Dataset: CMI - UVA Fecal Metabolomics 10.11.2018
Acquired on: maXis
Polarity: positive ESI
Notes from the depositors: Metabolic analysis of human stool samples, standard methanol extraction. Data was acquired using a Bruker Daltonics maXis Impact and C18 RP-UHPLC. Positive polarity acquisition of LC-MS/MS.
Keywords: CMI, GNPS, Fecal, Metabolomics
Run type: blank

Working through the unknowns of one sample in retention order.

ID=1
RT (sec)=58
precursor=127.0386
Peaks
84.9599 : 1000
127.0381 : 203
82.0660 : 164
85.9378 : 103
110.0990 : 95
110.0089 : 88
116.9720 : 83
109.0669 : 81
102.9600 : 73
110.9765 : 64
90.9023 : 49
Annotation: Best ion formula, uncertain: C6H7O3+. A better scan would help confirm this. Much of the strong signal is not assigned to this ion.

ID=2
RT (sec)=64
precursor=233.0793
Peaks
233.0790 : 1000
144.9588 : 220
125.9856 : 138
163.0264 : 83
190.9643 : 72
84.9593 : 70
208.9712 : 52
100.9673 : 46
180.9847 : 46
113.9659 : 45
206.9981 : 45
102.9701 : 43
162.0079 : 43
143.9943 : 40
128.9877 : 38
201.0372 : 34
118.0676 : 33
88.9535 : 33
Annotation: The ion is C11H14NaO4+. Another ion of the same compound would help confirm this.

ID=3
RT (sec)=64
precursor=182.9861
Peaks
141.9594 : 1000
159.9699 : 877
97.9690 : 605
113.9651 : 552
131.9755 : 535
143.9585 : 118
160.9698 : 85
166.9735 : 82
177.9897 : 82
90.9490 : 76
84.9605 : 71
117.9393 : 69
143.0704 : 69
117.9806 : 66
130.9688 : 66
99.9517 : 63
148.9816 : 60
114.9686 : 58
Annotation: Likely inorganic or metal-containing ion.
